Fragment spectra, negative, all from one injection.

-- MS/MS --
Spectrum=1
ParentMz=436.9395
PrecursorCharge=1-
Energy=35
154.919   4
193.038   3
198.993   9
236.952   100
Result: Reads as inorganic or metal-containing ion. Retention time: 874 s.

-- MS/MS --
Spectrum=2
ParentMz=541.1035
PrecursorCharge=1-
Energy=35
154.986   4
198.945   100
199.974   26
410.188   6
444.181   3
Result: Reads as inorganic or metal-containing ion. Retention time: 868 s.

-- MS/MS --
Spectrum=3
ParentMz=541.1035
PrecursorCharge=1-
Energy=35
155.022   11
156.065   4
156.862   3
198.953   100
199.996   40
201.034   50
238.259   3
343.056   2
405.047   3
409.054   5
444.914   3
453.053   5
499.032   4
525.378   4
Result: Formula candidates: C13H26N4O17P- (78% of fragment height). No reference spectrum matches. Retention time: 873 s.

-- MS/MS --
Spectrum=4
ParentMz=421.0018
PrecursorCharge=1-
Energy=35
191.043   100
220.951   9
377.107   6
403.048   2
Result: Formula candidates: C13H13N2O10S2- (79% of fragment height). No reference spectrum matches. Retention time: 882 s.

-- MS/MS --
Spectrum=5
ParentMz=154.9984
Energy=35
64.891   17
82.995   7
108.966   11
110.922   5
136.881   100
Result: Tentative composition C6H3O5-. Some main peaks are unassigned, so the spectrum may be mixed. Retention time: 875 s.

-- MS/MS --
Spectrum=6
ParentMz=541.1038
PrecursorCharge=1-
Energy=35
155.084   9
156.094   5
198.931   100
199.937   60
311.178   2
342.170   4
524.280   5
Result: Reads as inorganic or metal-containing ion. Retention time: 865 s.

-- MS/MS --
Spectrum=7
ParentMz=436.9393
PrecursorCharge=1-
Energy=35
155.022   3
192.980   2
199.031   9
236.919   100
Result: Reads as inorganic or metal-containing ion. Retention time: 872 s.

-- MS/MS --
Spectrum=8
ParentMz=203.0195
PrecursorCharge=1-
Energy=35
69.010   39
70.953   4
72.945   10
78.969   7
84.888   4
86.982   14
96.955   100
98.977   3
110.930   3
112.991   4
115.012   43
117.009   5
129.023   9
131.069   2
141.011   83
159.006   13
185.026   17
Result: Reads as inorganic or metal-containing ion. This scan alone may not settle the call. The spectrum may be mixed. Retention time: 850 s.

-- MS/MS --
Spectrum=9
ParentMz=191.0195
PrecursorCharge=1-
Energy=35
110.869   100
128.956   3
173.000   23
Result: Tentative composition C6H7O7-. This scan alone may not settle the call. Some main peaks are unassigned, so the spectrum may be mixed. The spectrum may be mixed. Retention time: 879 s.

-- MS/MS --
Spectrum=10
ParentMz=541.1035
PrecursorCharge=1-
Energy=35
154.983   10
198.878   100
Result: Reads as inorganic or metal-containing ion. Retention time: 892 s.

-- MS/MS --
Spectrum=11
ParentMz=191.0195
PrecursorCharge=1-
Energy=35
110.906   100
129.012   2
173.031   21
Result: Tentative composition C6H7O7-. This scan alone may not settle the call. Some main peaks are unassigned, so the spectrum may be mixed. Retention time: 881 s.

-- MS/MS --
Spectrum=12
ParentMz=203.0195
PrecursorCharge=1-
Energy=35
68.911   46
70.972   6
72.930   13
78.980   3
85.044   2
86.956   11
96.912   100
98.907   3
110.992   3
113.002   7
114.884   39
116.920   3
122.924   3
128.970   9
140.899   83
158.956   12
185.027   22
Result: Reads as inorganic or metal-containing ion. The spectrum may be mixed. Retention time: 849 s.

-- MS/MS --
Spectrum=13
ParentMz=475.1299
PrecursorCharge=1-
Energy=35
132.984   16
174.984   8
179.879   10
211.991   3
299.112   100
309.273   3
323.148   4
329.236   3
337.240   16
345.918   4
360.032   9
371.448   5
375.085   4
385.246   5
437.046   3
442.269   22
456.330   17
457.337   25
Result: Formula candidates: C24H22F3N2O3S- (40% of fragment height). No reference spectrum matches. Retention time: 837 s.

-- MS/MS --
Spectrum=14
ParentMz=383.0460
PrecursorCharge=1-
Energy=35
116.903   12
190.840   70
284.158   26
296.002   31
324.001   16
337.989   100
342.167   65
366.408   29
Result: Tentative composition C12H15O14-. This ion alone may not settle the call. Some main peaks are unassigned, so the spectrum may be mixed. Retention time: 906 s.

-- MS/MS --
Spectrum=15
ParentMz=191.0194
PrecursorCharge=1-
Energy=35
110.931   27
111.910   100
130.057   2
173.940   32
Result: Reads as inorganic or metal-containing ion. This scan alone may not settle the call. The spectrum may be mixed. Retention time: 896 s.

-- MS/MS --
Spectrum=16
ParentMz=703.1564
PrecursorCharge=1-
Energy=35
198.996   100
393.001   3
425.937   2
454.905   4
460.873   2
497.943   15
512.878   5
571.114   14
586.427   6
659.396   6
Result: Precursor loses C5H8O4 to 571.114. No formula scored well. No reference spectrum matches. Retention time: 877 s.

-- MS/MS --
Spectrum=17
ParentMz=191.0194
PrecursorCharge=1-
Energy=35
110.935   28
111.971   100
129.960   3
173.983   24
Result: Tentative composition C6H7O7-. This scan alone may not settle the call. Some main peaks are unassigned, so the spectrum may be mixed. The spectrum may be mixed. Retention time: 893 s.

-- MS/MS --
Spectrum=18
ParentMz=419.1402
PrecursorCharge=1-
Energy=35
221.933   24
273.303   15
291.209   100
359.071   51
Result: Tentative composition C14H27O14-. This ion alone may not settle the call. Some main peaks are unassigned, so the spectrum may be mixed. Retention time: 830 s.

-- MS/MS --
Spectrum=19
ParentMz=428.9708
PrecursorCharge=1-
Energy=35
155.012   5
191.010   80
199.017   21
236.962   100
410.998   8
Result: Tentative composition C14H9N2O10S2-. Retention time: 883 s.

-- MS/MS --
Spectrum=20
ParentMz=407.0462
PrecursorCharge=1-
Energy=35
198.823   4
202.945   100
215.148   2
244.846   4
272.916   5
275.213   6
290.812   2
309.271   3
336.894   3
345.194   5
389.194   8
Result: Reads as inorganic or metal-containing ion. Retention time: 854 s.

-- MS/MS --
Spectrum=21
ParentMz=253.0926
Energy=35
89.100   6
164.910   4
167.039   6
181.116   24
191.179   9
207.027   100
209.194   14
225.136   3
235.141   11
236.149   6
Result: Tentative composition C9H17O8-. This scan alone may not settle the call. Some main peaks are unassigned, so the spectrum may be mixed. Retention time: 895 s.

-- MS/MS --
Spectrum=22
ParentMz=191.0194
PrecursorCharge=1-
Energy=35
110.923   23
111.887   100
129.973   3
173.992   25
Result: Reads as inorganic or metal-containing ion. The spectrum may be mixed. Retention time: 894 s.

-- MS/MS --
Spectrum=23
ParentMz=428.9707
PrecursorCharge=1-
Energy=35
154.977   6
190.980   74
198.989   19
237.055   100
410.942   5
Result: Tentative composition C14H9N2O10S2-. This scan alone may not settle the call. Some main peaks are unassigned, so the spectrum may be mixed. Retention time: 879 s.

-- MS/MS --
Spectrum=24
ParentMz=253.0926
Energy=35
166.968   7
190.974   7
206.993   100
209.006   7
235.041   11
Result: Tentative composition C9H17O8-. This scan alone may not settle the call. Some main peaks are unassigned, so the spectrum may be mixed. Retention time: 896 s.

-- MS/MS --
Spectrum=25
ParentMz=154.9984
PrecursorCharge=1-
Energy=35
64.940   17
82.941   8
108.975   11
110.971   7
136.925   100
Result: Tentative composition C6H3O5-. Some main peaks are unassigned, so the spectrum may be mixed. Retention time: 877 s.

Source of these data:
Listed for the study as a whole: Petroselinum crispum, blank sample
Instrument: LTQ-FT (Thermo Fisher Scientific)
Run details: tissue: root; cultivar: Paramount; organism: Petroselinum crispum; treatment: cultivation shelf grown, 34S labeled
Title: LC-MS analysis of parsley
Accession: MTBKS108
